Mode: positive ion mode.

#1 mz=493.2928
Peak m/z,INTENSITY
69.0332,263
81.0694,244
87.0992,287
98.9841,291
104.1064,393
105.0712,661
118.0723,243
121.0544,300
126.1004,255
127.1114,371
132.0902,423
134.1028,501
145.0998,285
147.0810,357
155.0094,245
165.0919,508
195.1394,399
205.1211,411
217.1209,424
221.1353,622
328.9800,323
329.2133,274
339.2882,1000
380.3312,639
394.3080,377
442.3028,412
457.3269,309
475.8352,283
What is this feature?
Small ions: 127.1114 C8H15O+, 81.0694 C6H9+, 69.0332 C4H5O+. Formula: undetermined. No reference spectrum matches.

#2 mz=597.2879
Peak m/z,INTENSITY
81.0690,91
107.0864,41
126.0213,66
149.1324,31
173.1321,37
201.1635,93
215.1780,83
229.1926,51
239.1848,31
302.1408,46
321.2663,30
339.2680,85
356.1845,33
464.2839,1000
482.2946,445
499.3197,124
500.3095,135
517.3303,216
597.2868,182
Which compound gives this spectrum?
Tentative composition C26H49N2O9S2+.

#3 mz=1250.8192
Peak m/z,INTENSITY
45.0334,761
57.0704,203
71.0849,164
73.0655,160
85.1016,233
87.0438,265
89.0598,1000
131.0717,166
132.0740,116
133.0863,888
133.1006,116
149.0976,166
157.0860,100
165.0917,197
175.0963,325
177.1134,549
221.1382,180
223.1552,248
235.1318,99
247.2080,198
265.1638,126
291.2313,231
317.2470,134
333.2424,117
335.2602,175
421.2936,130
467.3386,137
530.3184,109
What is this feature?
Small ions: 157.0860 C8H13O3+, 133.0863 C6H13O3+, 89.0598 C4H9O2+, 87.0438 C4H7O2+, 85.1016 C6H13+, 45.0334 C2H5O+. Possible markers: 133.0863 (polyethylene glycol unit), 89.0598 (polyethylene glycol unit). Formula: undetermined. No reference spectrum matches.

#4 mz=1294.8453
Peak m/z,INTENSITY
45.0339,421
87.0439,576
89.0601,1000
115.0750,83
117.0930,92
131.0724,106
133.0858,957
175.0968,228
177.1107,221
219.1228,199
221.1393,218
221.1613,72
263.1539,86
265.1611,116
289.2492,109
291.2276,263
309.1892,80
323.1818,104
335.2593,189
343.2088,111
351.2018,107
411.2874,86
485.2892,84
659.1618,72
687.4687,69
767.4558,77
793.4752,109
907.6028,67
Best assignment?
Small ions: 133.0858 C6H13O3+, 115.0750 C6H11O2+, 89.0601 C4H9O2+, 87.0439 C4H7O2+, 45.0339 C2H5O+. Possible markers: 133.0858 (polyethylene glycol unit), 89.0601 (polyethylene glycol unit). Formula: undetermined. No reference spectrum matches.

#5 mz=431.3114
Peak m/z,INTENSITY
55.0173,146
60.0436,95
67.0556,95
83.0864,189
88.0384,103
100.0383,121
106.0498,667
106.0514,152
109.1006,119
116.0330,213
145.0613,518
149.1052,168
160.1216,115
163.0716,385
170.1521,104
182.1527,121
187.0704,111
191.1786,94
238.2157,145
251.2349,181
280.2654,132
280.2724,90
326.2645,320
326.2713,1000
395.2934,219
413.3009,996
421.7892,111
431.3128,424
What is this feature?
Losses from the precursor: H2O to 413.3009. Candidate ion formulas, none certain: C22H43N2O6+ 0.63. Top candidate: [M+H]+ of C22H42N2O6. Assuming C22H43N2O6+: fragments: 413.3009 C22H41N2O5+, 238.2157 C15H28NO+, 191.1786 C14H23+, 187.0704 C7H11N2O4+, 163.0716 C5H11N2O4+, 145.0613 C5H9N2O3+, 109.1006 C8H13+, 106.0498 C3H8NO3+, 100.0383 C4H6NO2+, 88.0384 C3H6NO2+, 83.0864 C6H11+, 60.0436 C2H6NO+, 55.0173 C3H3O+. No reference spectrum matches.

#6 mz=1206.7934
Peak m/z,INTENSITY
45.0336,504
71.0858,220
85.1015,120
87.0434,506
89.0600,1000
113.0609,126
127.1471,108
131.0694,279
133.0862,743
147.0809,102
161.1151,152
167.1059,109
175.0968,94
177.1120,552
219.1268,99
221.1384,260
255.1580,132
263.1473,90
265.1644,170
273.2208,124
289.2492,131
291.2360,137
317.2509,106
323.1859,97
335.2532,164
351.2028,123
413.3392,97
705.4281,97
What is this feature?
Small ions: 133.0862 C6H13O3+, 89.0600 C4H9O2+, 85.1015 C6H13+, 71.0858 C5H11+, 45.0336 C2H5O+. Possible markers: 133.0862 (polyethylene glycol unit), 89.0600 (polyethylene glycol unit). Formula: undetermined. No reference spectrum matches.

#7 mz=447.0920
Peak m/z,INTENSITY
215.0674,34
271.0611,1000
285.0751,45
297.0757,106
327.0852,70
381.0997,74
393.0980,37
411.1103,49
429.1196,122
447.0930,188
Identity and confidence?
Composition C21H19O11+; not identified further.

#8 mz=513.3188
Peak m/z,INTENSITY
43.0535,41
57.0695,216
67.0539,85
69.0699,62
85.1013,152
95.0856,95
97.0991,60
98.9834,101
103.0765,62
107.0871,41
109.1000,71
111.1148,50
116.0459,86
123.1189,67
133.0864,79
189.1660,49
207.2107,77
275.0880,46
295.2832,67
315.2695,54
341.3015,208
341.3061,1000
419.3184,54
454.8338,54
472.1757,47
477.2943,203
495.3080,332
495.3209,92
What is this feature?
Tentative composition C24H50O9P+.

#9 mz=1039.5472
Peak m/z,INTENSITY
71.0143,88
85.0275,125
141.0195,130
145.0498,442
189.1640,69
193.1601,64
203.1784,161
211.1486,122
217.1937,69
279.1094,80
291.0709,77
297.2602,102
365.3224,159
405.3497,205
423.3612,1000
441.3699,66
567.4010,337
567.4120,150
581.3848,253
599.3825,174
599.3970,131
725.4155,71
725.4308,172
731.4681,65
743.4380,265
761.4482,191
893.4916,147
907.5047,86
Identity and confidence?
Tentatively 3-Rha(1-2)Ara(1-2)GluA-22-DDMP Soyasaponenol B (NMR), CC1=C(O)C(=O)CC(OC2CC(C)(C)CC3C4=CCC5C6(C)CCC(OC7OC(C(=O)O)C(O)C(O)C7OC7OCC(O)C(O)C7OC7OC(C)C(O)C(O)C7O)C(C)(CO)C6CCC5(C)C4(C)CCC23C)O1 or a related isomer (C53H82O20, [M+H]+).
Ranked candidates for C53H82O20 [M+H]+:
  3-Rha(1-2)Ara(1-2)GluA-22-DDMP Soyasaponenol B (NMR), CC1=C(O)C(=O)CC(OC2CC(C)(C)CC3C4=CCC5C6(C)CCC(OC7OC(C(=O)O)C(O)C(O)C7OC7OCC(O)C(O)C7OC7OC(C)C(O)C(O)C7O)C(C)(CO)C6CCC5(C)C4(C)CCC23C)O1 63%
  not listed 37%
Peak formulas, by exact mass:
  907.5047 C48H75O16+
  893.4916 C47H73O16+
  761.4482 C42H65O12+
  743.4380 C42H63O11+
  725.4308 C35H65O15+
  725.4155 C31H65O18+
  581.3848 C36H53O6+
  423.3612 C30H47O+
  291.0709 C11H15O9+
  211.1486 C16H19+
  203.1784 C15H23+
  189.1640 C14H21+
  145.0498 C6H9O4+
  85.0275 C4H5O2+

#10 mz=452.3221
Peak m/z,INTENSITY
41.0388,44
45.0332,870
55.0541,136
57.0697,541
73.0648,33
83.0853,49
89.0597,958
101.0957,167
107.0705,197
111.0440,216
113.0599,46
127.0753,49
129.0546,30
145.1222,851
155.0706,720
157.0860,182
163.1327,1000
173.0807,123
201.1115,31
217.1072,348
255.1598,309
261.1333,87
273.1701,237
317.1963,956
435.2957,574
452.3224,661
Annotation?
Likely Bis[2-(2-butoxyethoxy)ethyl] hexandioate, CCCCOCCOCCOC(=O)CCCCC(=O)OCCOCCOCCCC (C22H42O8, [M+NH4]+).
Ranked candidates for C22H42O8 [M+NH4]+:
  Bis[2-(2-butoxyethoxy)ethyl] hexandioate, CCCCOCCOCCOC(=O)CCCCC(=O)OCCOCCOCCCC 75%
  not listed 25%
Peak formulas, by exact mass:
  452.3224 C22H46NO8+ (precursor)
  435.2957 C22H43O8+ loss of NH3
  217.1072 C10H17O5+
  173.0807 C8H13O4+
  163.1327 C8H19O3+
  157.0860 C8H13O3+
  155.0706 C8H11O3+
  145.1222 C8H17O2+
  127.0753 C7H11O2+
  113.0599 C6H9O2+
  111.0440 C6H7O2+
  107.0705 C4H11O3+
  101.0957 C6H13O+
  89.0597 C4H9O2+
  83.0853 C6H11+
  57.0697 C4H9+
  55.0541 C4H7+
  45.0332 C2H5O+
  41.0388 C3H5+

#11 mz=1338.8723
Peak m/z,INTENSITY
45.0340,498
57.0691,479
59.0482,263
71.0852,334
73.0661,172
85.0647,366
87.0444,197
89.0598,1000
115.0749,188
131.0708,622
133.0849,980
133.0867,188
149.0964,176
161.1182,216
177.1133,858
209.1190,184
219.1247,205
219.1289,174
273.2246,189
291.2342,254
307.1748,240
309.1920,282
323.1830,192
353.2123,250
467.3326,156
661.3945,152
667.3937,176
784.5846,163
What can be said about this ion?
Small ions: 149.0964 C10H13O+, 115.0749 C6H11O2+, 89.0598 C4H9O2+, 87.0444 C4H7O2+, 85.0647 C5H9O+, 71.0852 C5H11+, 45.0340 C2H5O+. Possible markers: 89.0598 (polyethylene glycol unit). Formula: undetermined. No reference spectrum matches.

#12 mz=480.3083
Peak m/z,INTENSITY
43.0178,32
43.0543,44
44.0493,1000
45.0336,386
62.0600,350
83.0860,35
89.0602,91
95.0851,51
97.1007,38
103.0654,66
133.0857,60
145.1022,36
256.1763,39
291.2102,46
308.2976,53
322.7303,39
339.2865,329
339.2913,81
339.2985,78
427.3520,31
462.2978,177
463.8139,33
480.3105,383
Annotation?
Probably LPE 18:1, C23H46NO7P, as [M+H]+.
Peak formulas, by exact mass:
  480.3105 C23H47NO7P+ (precursor)
  462.2978 C23H45NO6P+ loss of H2O
  133.0857 C6H13O3+
  95.0851 C7H11+
  89.0602 C4H9O2+
  62.0600 C2H8NO+
  45.0336 C2H5O+
  44.0493 C2H6N+
  43.0543 C3H7+

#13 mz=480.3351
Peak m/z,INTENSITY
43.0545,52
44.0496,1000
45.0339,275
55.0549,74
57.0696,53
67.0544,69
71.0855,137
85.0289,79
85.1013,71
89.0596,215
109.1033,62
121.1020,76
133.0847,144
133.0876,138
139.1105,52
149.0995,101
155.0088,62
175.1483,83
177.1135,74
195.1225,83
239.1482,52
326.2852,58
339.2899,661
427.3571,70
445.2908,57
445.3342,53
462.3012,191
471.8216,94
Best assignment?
Candidate ion formulas, none certain: C24H50NO6S+ 0.68. Top candidate: [M+H]+ of C24H49NO6S. Assuming C24H50NO6S+: peaks explained: 339.2899 C21H39O3+, 239.1482 C10H23O6+, 195.1225 C8H19O5+, 175.1483 C13H19+, 149.0995 C7H17OS+, 121.1020 C9H13+, 85.1013 C6H13+, 85.0289 C4H5O2+, 71.0855 C5H11+, 67.0544 C5H7+, 57.0696 C4H9+, 55.0549 C4H7+, 45.0339 C2H5O+, 44.0496 C2H6N+, 43.0545 C3H7+. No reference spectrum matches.

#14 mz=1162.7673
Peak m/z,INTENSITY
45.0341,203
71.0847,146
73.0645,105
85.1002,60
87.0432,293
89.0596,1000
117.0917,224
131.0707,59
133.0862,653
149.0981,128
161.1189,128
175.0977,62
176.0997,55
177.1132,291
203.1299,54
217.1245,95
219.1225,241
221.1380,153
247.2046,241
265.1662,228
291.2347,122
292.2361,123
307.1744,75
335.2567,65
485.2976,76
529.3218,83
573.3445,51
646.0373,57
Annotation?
Small ions: 133.0862 C6H13O3+, 131.0707 C6H11O3+, 89.0596 C4H9O2+, 73.0645 C4H9O+. Possible markers: 133.0862 (polyethylene glycol unit), 89.0596 (polyethylene glycol unit). Formula: undetermined. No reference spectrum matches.

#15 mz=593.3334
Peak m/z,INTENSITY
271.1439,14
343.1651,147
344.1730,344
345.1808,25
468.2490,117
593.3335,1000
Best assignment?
Likely formula C33H44N4O6 ([M+H]+, ion C33H45N4O6+). Likely class: Tetrapyrroles and derivatives.
Ranked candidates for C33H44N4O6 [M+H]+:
  CCC1=C(C)C(Cc2[nH]c(C=C3N=C(CC4NC(=O)C(C)C4CC)C(C)=C3CCC(=O)O)c(CCC(=O)O)c2C)NC1=O (in silico) 16%
  not listed 84%
Peak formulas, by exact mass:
  593.3335 C33H45N4O6+ (precursor)
  468.2490 C26H34N3O5+
  345.1808 C19H25N2O4+
  344.1730 C19H24N2O4+•
  343.1651 C19H23N2O4+
  271.1439 C16H19N2O2+

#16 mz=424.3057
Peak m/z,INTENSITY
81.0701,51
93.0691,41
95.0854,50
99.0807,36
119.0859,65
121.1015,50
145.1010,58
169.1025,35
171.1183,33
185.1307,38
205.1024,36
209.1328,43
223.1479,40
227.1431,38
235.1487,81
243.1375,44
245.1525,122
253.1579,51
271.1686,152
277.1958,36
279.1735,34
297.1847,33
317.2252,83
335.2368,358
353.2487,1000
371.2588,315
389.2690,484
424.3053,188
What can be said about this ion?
Composition C24H42NO5+; not identified further.

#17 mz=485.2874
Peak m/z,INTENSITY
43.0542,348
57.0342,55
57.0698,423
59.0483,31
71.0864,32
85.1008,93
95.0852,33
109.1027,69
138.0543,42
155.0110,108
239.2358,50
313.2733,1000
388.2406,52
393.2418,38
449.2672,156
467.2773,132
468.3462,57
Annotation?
Probably LPG 16:0, C22H45O9P, as [M+H]+.
Peak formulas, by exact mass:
  467.2773 C22H44O8P+ loss of H2O
  449.2672 C22H42O7P+ loss of 2 H2O
  313.2733 C19H37O3+
  155.0110 C3H8O5P+
  85.1008 C6H13+
  57.0698 C4H9+
  57.0342 C3H5O+
  43.0542 C3H7+

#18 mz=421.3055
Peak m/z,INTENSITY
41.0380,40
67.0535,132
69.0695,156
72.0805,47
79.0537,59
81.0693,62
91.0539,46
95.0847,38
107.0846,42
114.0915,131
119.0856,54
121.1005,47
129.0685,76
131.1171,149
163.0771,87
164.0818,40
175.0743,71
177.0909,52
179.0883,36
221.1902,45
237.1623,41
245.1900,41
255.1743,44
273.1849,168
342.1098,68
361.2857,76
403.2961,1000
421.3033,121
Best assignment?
Candidate ion formulas, none certain: C24H41N2O4+ 0.88. Top candidate: [M+H]+ of C24H40N2O4. Assuming C24H41N2O4+: fragments: 403.2961 C24H39N2O3+, 361.2857 C22H37N2O2+, 273.1849 C18H25O2+, 245.1900 C17H25O+, 221.1902 C15H25O+, 177.0909 C11H13O2+, 131.1171 C6H15N2O+, 121.1005 C9H13+, 119.0856 C9H11+, 114.0915 C6H12NO+, 107.0846 C8H11+, 91.0539 C7H7+, 81.0693 C6H9+, 79.0537 C6H7+, 72.0805 C4H10N+, 69.0695 C5H9+, 67.0535 C5H7+. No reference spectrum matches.

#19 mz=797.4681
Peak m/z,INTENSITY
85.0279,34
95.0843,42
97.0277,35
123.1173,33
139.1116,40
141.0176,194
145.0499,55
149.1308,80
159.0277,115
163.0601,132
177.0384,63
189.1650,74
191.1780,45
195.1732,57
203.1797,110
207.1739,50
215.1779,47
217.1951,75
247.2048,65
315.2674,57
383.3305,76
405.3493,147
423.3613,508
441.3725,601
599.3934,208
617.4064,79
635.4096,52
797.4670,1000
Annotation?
Tentatively Soyasaponin III, CC1(C)CC(O)C2(C)CCC3(C)C(=CCC4C5(C)CCC(OC6OC(C(=O)O)C(O)C(O)C6OC6OC(CO)C(O)C(O)C6O)C(C)(CO)C5CCC43C)C2C1 or a related isomer (C42H68O14, [M+H]+).
Ranked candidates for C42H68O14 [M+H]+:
  Soyasaponin III, CC1(C)CC(O)C2(C)CCC3(C)C(=CCC4C5(C)CCC(OC6OC(C(=O)O)C(O)C(O)C6OC6OC(CO)C(O)C(O)C6O)C(C)(CO)C5CCC43C)C2C1 38%
  CC1(C)CC2C3=CCC4C5(C)CCC(OC6OC(C(=O)O)C(O)C(O)C6OC6OC(CO)C(O)C(O)C6O)C(C)(CO)C5CCC4(C)C3(C)CCC2(C)CC1O 13%
  not listed 49%
Peak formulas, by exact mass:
  797.4670 C42H69O14+ (precursor)
  617.4064 C36H57O8+
  599.3934 C36H55O7+
  441.3725 C30H49O2+
  423.3613 C30H47O+
  383.3305 C27H43O+
  315.2674 C22H35O+
  247.2048 C17H27O+
  217.1951 C16H25+
  207.1739 C14H23O+
  203.1797 C15H23+
  177.0384 C6H9O6+
  163.0601 C6H11O5+
  145.0499 C6H9O4+
  141.0176 C6H5O4+
  139.1116 C9H15O+
  123.1173 C9H15+
  97.0277 C5H5O2+
  85.0279 C4H5O2+
